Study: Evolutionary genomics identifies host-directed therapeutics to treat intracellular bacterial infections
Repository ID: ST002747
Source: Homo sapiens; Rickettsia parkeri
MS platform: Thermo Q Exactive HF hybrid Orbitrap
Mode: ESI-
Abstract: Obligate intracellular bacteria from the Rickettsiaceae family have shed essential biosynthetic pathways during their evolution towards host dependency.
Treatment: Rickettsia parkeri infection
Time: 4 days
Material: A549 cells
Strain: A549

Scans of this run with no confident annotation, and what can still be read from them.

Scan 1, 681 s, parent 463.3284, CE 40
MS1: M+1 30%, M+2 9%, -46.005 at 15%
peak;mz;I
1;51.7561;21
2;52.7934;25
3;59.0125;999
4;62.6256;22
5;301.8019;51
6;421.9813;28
Tentative composition C24H47O8-.

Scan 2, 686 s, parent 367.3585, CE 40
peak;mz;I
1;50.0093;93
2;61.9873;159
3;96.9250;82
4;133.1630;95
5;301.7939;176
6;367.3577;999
Tentative composition C24H47O2-. The spectrum may be mixed.

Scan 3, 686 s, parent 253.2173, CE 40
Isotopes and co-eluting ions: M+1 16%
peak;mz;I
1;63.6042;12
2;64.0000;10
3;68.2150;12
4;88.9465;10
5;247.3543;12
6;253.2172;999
The ion is C16H29O2-. This scan alone may not settle the call.

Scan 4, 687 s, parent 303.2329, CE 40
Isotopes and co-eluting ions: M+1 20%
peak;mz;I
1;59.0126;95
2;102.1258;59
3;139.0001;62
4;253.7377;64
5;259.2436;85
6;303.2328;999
Tentative composition C20H31O2-.

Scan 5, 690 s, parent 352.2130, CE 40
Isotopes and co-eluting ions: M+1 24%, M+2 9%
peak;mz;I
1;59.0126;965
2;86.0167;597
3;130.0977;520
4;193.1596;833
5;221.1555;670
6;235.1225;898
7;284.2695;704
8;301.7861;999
Tentative composition C19H30NO5-. This scan alone may not settle the call.

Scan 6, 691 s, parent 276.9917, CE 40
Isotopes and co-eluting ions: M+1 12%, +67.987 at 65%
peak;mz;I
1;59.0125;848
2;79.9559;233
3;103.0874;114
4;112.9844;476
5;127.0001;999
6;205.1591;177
Reads as magnesium adduct ion (MgC15H6O2Cl-). Estimated probability 0.59.

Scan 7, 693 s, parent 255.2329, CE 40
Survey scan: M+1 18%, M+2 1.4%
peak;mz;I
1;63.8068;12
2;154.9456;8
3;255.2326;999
Tentative composition C16H31O2-. This scan alone may not settle the call.

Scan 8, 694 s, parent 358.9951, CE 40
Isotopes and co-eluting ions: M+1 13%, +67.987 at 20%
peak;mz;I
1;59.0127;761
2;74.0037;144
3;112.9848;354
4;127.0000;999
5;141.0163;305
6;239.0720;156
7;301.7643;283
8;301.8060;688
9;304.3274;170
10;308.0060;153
Reads as salt cluster ion (C8H9O8F3Na3-). This scan alone may not settle the call. Estimated probability 0.94.

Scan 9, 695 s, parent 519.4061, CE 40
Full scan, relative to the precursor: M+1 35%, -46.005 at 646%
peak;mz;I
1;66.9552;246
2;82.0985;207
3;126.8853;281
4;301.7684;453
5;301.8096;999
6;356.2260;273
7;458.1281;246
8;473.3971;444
Tentative composition C32H55O5-. Much of the strong signal is not assigned to this ion.

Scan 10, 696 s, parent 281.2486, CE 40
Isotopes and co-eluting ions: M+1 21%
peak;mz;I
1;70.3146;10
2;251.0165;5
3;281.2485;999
Tentative composition C18H33O2-. This scan alone may not settle the call.

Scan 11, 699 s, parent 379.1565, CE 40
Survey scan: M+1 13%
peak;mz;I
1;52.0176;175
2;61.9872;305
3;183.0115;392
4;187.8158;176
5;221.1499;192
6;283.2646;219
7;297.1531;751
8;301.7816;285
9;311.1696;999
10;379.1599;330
Tentative composition C18H28NaO5S-. This ion alone may not settle the call.

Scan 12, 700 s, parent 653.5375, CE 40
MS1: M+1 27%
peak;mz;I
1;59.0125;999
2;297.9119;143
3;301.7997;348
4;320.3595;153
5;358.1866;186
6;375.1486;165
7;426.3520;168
Tentative composition C39H73O7-. This scan alone may not settle the call. Much of the strong signal is not assigned to this ion.

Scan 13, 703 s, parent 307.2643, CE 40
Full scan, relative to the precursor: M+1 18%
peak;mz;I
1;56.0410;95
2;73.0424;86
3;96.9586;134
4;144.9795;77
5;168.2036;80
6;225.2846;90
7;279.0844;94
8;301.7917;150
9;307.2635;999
Tentative composition C20H35O2-. This scan alone may not settle the call.

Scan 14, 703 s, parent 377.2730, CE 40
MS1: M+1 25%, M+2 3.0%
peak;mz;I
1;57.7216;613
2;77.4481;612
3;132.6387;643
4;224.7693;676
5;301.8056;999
Tentative composition C20H41O4S-. This ion alone may not settle the call. Much of the strong signal is not assigned to this ion.

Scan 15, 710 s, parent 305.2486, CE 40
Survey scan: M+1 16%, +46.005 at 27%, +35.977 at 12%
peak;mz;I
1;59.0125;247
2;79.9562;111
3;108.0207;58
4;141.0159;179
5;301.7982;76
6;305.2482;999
Tentative composition C20H33O2-. This scan alone may not settle the call.

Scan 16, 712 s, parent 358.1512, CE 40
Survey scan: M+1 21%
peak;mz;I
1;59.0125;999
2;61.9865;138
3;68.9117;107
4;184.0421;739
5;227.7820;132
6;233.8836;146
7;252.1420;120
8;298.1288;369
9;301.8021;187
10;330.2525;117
Tentative composition C16H24NO8-.

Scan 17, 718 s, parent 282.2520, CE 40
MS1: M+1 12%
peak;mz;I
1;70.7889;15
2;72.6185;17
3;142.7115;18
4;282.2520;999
Tentative composition C18H33O2-. The selected precursor is its M+1 isotope peak.

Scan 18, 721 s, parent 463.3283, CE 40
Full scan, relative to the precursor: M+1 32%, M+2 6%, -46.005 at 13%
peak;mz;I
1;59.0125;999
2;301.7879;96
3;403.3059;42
Tentative composition C24H47O8-. This scan alone may not settle the call.

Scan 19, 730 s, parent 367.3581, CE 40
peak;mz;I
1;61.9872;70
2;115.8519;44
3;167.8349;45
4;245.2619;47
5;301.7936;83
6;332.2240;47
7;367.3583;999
Tentative composition C24H47O2-. This scan alone may not settle the call. The spectrum may be mixed.

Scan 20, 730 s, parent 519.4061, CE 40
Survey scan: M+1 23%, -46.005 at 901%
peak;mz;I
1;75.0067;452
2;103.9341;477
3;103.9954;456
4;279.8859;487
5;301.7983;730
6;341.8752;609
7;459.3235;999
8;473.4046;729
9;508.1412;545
Tentative composition C32H55O5-. This scan alone may not settle the call. Much of the strong signal is not assigned to this ion.

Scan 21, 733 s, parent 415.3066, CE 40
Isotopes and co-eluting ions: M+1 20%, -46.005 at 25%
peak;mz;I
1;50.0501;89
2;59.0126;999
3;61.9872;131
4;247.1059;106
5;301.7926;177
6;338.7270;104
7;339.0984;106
Tentative composition C23H43O6-. This scan alone may not settle the call.

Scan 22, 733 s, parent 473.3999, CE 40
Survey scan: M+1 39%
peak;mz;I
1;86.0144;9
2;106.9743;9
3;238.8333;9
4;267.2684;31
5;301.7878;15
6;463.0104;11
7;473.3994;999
Tentative composition C31H53O3-. This scan alone may not settle the call.

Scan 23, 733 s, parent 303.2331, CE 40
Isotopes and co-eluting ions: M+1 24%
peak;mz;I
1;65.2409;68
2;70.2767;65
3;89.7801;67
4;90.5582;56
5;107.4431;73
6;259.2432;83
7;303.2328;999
The ion is C20H31O2-. This scan alone may not settle the call.

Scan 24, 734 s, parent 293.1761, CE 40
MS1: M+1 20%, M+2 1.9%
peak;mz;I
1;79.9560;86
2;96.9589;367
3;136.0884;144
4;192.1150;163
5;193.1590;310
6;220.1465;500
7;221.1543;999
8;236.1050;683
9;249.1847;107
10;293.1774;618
Mass differences fit CO2 to 249.1847. Candidate ion formulas, none certain: C17H25O4-, score 0.91. If C17H25O4-: fragments: 249.1847 C16H25O2-, 221.1543 C14H21O2-, 193.1590 C13H21O-. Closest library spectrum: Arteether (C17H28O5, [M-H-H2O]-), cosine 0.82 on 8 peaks; too weak to name it.

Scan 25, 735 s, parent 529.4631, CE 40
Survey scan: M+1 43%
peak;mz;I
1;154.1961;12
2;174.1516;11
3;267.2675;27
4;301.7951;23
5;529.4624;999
Tentative composition C35H61O3-. This scan alone may not settle the call.

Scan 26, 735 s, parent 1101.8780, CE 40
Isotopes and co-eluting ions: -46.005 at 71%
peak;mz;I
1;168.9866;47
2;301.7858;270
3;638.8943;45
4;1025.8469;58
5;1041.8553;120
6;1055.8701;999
Mass differences fit CH2O2 to 1055.8701, C2H4O2 to 1041.8553.

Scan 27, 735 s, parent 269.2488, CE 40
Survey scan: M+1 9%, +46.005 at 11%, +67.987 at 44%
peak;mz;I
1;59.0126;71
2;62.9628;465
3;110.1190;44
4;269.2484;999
Tentative composition C17H33O2-.

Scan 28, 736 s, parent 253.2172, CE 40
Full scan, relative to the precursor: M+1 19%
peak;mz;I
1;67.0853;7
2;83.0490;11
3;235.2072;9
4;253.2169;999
Tentative composition C16H29O2-. This scan alone may not settle the call.

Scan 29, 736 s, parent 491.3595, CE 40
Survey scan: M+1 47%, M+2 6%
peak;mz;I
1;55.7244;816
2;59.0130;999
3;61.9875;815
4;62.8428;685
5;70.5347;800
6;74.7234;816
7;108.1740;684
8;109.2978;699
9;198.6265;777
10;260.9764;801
Tentative composition C26H51O8-. Much of the strong signal is not assigned to this ion.

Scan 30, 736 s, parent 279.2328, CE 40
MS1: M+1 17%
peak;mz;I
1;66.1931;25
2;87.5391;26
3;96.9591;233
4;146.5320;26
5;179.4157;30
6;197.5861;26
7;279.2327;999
The ion is C18H31O2-. This scan alone may not settle the call.
